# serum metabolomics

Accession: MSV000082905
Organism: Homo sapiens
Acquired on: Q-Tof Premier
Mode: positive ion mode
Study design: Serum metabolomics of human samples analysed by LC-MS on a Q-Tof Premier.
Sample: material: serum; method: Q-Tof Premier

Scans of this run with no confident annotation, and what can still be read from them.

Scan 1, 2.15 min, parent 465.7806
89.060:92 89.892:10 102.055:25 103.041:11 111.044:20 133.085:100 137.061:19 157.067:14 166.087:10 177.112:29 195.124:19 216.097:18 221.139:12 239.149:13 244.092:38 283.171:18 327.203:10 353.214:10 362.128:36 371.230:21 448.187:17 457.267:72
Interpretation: Fragments with one fitting formula: 102.055 C4H8NO2+, 89.060 C4H9O2+. Commonly read as 89.060 (polyethylene glycol unit), though other structures fit.

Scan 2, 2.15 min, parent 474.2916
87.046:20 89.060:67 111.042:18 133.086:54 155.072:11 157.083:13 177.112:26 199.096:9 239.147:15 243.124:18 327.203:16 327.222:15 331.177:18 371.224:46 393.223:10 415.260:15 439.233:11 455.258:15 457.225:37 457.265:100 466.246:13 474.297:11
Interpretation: Fragments with one fitting formula: 89.060 C4H9O2+. Commonly read as 89.060 (polyethylene glycol unit), though other structures fit.

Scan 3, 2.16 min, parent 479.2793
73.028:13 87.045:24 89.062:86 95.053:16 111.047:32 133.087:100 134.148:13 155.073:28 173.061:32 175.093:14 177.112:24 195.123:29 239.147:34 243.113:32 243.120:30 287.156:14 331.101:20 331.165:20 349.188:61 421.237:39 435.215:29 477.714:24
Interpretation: Fragments with one fitting formula: 87.045 C4H7O2+, 73.028 C3H5O2+.

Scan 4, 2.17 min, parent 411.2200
69.035:33[C4H5O+] 73.063:7 83.054:13 85.030:9 87.047:44 89.060:42[C4H9O2+] 99.044:13[C5H7O2+] 111.044:31[C6H7O2+] 113.059:5[C6H9O2+] 129.062:34 131.072:5 133.088:47[C6H13O3+] 155.070:23[C8H11O3+] 173.085:7 177.118:6 185.100:3 261.139:10 367.195:58[C16H31O9+ (C2H4O lost)] 368.226:25 411.223:100[precursor]
Interpretation: Ion C18H35O10+, likely [M+H]+ of C18H34O10; structure open. (p = 0.82).
Candidates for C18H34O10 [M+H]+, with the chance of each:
10% OCCOCCOCCOC1COC2C(OCCOCCOCCO)COC12 (in silico)
90% not listed

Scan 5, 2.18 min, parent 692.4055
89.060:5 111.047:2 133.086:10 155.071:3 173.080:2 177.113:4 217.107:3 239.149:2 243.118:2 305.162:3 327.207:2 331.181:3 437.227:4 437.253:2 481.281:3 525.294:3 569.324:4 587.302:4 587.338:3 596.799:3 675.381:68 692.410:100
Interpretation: Mass differences fit NH3 to 675.381. Fragments with one fitting formula: 89.060 C4H9O2+. Candidate ion formulas, none certain: C43H54N3O5+, score 0.20.

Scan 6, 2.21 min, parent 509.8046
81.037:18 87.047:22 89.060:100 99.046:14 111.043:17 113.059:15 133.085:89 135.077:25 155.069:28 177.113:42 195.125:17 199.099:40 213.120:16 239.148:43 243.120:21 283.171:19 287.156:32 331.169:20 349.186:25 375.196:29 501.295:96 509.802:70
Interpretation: Fragments with one fitting formula: 89.060 C4H9O2+. Commonly read as 89.060 (polyethylene glycol unit), though other structures fit.

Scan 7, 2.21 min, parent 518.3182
87.044:10[C4H7O2+] 89.060:51[C4H9O2+] 111.045:8[C6H7O2+] 133.085:58 155.071:14[C8H11O3+] 175.099:9 177.111:19[C8H17O4+] 195.125:14[C8H19O5+] 199.094:14 239.148:16 243.124:16[C12H19O5+] 283.175:18[C12H27O7+] 287.149:14 331.172:9 371.223:13 375.202:9 459.278:12[C20H43O11+ (C2H5NO lost)] 479.268:8 501.257:18 501.291:100[C22H45O12+ (NH3 lost)] 501.792:29 509.807:41
Interpretation: Ion formula probably C22H48NO12+. The call may need more than this one scan. (p = 0.66).
Candidates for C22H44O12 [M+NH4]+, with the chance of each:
30% COC(=O)CCOCCOCCOCCOCCOCCOCCOCCOCCOCCO
70% not listed

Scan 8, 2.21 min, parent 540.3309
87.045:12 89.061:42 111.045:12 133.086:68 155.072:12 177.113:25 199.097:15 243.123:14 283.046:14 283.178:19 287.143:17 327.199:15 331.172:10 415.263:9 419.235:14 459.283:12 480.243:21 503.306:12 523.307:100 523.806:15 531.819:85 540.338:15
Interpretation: Mass differences fit NH3 to 523.307. Fragments with one fitting formula: 89.061 C4H9O2+, 87.045 C4H7O2+. Commonly read as 89.061 (polyethylene glycol unit), though other structures fit.

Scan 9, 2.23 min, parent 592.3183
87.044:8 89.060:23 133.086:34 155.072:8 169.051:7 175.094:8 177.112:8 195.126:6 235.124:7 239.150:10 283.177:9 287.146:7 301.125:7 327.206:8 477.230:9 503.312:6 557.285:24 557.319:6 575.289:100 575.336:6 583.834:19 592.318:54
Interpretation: Mass differences fit H2O + NH3 to 557.285. Fragments with one fitting formula: 89.060 C4H9O2+, 87.044 C4H7O2+. Commonly read as 89.060 (polyethylene glycol unit), though other structures fit. Candidate ion formulas, none certain: C30H46N3O9+, score 0.23; C28H51NO10P+, score 0.10.

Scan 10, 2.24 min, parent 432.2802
87.045:4[C4H7O2+] 89.061:93[C4H9O2+ from *CCOCCO] 131.070:3 133.086:93[C6H13O3+ from *CCOCCOCCO] 175.095:3 177.113:47[C8H17O4+ from *CCOCCOCCOCCO] 221.138:16[C10H21O5+ from *CCOCCOCCOCCOCCO] 239.150:3 265.166:7 283.177:4 309.193:6 327.201:10[C14H31O8+ from *OCCOCCOCCOCCOCCOCCOCCO] 353.217:2 371.229:14[C16H35O9+ from *OCCOCCOCCOCCOCCOCCOCCOCCO] 397.245:3 415.254:100[C18H39O10+ (NH3 lost)] 432.282:35[precursor]
Interpretation: Likely Nonaethylene glycol, OCCOCCOCCOCCOCCOCCOCCOCCOCCO (C18H38O10, [M+NH4]+). Likely class: Organooxygen compounds. (p = 0.87).
Candidates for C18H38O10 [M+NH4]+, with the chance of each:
87% Nonaethylene glycol, OCCOCCOCCOCCOCCOCCOCCOCCOCCO
13% not listed

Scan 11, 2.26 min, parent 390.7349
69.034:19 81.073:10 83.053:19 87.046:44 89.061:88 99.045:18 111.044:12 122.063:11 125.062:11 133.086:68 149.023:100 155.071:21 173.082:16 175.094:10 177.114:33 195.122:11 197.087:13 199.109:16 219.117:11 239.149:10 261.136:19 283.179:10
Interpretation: Fragments with one fitting formula: 125.062 C7H9O2+, 89.061 C4H9O2+. Commonly read as 89.061 (polyethylene glycol unit), though other structures fit.

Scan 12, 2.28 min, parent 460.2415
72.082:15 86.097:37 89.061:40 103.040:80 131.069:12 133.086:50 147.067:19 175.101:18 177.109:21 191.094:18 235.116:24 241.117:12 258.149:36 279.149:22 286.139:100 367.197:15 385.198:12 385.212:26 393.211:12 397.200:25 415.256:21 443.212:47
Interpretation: Mass differences fit C2H5NO2 to 385.212. Fragments with one fitting formula: 103.040 C4H7O3+, 89.061 C4H9O2+, 86.097 C5H12N+, 72.082 C4H10N+. Commonly read as 89.061 (polyethylene glycol unit), 86.097 (leucine or isoleucine immonium), though other structures fit.

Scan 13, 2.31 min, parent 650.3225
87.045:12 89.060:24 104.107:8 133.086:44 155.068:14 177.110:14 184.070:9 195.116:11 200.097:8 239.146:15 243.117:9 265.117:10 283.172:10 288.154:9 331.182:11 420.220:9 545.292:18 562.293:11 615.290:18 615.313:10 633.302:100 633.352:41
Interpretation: Mass differences fit NH3 to 633.302, H2O + NH3 to 615.290. Fragments with one fitting formula: 104.107 C5H14NO+, 89.060 C4H9O2+, 87.045 C4H7O2+. Commonly read as 89.060 (polyethylene glycol unit), though other structures fit.

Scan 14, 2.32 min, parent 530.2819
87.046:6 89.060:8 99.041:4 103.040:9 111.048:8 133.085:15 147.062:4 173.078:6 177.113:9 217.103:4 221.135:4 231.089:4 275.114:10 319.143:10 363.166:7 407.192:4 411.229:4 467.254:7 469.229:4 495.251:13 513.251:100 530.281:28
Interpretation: Mass differences fit H2O + NH3 to 495.251. Fragments with one fitting formula: 89.060 C4H9O2+.

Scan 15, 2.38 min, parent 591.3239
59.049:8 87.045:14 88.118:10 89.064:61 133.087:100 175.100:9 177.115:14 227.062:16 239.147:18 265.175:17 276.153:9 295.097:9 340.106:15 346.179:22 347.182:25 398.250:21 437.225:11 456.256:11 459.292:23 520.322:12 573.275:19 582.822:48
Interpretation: Fragments with one fitting formula: 87.045 C4H7O2+, 59.049 C3H7O+.

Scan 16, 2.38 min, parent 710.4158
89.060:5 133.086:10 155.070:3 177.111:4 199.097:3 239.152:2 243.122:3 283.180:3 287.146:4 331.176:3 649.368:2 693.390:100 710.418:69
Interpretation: Mass differences fit NH3 to 693.390. Candidate ion formulas, none certain: C43H56N3O6+, score 0.17; C36H60N3O11+, score 0.09.

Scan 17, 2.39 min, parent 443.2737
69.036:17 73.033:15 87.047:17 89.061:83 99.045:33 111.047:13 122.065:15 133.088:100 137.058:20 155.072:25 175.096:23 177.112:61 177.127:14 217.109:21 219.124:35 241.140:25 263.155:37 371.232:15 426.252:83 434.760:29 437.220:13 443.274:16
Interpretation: Mass differences fit NH3 to 426.252. Fragments with one fitting formula: 99.045 C5H7O2+, 89.061 C4H9O2+. Commonly read as 89.061 (polyethylene glycol unit), though other structures fit.

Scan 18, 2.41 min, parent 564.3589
87.046:2 89.061:24[C4H9O2+ from *CCOCCO] 133.087:32[C6H13O3+ from *CCOCCOCCO] 175.100:2 177.112:21[C8H17O4+ from *CCOCCOCCOCCO] 221.140:6[C10H21O5+ from *CCOCCOCCOCCOCCO] 265.165:4[C12H25O6+ from *CCOCCOCCOCCOCCOCCO] 309.193:4[C14H29O7+ from *CCOCCOCCOCCOCCOCCOCCO] 349.186:2 353.216:3 393.212:4 437.236:5 459.276:2 481.270:5 503.304:6[C22H47O12+ from *OCCOCCOCCOCCOCCOCCOCCOCCOCCOCCOCCO] 525.296:2 547.332:100[C24H51O13+ (NH3 lost)] 556.308:8 564.361:85[precursor]
Interpretation: Likely dodecaethylene glycol, OCCOCCOCCOCCOCCOCCOCCOCCOCCOCCOCCOCCO (C24H50O13, [M+NH4]+). Likely class: Organooxygen compounds. (p = 0.75).
Candidates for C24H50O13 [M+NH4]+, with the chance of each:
75% dodecaethylene glycol, OCCOCCOCCOCCOCCOCCOCCOCCOCCOCCOCCOCCO
25% not listed

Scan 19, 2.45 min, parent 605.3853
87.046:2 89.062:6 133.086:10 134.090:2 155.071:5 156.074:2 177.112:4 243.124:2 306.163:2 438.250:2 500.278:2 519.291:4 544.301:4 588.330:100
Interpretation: Composition C26H57N2O13+; not identified further. This ion alone may not settle the call. Some main peaks are unassigned, so the spectrum may be mixed.

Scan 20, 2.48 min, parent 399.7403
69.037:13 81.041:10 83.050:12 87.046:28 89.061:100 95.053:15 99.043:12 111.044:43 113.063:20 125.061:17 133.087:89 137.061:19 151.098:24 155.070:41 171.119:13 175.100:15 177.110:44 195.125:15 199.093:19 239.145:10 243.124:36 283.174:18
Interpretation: Fragments with one fitting formula: 171.119 C13H15+, 125.061 C7H9O2+, 89.061 C4H9O2+, 87.046 C4H7O2+. Commonly read as 89.061 (polyethylene glycol unit), though other structures fit.

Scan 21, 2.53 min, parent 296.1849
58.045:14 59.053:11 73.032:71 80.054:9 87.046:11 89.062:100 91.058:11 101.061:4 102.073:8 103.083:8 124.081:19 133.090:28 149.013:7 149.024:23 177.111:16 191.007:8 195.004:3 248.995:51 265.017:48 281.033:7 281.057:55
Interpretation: Ion formula probably C16H26NO4+. Some main peaks are unassigned, so the spectrum may be mixed.

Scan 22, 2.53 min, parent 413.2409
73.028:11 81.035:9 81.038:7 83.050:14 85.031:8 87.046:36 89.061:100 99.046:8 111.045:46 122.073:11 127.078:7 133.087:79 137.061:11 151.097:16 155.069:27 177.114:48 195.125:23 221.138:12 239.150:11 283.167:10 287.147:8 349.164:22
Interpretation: Fragments with one fitting formula: 111.045 C6H7O2+, 89.061 C4H9O2+, 73.028 C3H5O2+. Commonly read as 89.061 (polyethylene glycol unit), though other structures fit.
